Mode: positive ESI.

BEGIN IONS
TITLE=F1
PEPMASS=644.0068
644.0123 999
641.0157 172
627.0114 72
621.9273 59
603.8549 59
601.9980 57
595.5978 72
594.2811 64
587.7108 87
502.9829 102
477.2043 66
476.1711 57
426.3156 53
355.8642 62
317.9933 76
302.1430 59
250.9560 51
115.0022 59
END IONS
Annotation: Losses from the precursor: C2H2O to 601.9980. Fragments with one fitting formula: 115.0022 C4H3O4+. tR 3.5 min.

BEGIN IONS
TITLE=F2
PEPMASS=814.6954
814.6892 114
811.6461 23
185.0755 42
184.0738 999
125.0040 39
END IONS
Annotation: Tentative composition C47H94N2O6P+. What was isolated is the M+1 isotope of that ion. Confidence 0.58. tR 6.9 min.

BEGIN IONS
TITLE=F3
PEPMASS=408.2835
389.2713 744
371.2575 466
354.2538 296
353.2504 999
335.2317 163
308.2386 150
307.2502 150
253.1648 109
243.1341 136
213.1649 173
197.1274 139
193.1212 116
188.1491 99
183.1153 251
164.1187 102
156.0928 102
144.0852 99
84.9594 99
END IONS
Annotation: Tentative composition C24H39O5+. What was isolated is the M+1 isotope of that ion. Confidence 0.83. tR 4.3 min.

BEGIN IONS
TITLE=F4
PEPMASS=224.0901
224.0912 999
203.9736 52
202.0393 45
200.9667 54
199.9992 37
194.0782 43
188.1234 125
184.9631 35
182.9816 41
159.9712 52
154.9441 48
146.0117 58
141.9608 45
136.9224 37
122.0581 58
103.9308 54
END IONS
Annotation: Tentative composition C9H15NNaO4+. Another ion of the same compound would help confirm this. tR 0.5 min.

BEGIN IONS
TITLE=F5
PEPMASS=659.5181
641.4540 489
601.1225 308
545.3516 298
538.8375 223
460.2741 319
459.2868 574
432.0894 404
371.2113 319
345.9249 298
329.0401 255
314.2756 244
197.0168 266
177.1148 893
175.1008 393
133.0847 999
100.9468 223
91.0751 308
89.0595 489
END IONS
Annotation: Fragments with one fitting formula: 91.0751 C4H11O2+, 89.0595 C4H9O2+. tR 6.7 min.

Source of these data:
Species: Homo sapiens
Mass spectrometer: impact
Preparation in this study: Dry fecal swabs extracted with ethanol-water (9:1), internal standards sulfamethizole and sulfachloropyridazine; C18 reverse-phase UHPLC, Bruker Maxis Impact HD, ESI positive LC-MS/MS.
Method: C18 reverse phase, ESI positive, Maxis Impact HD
Clinical group: healthy
Material: feces
Extract: ethanol-water (9:1)
Time: day 0
Dataset: Malawi Legume Study
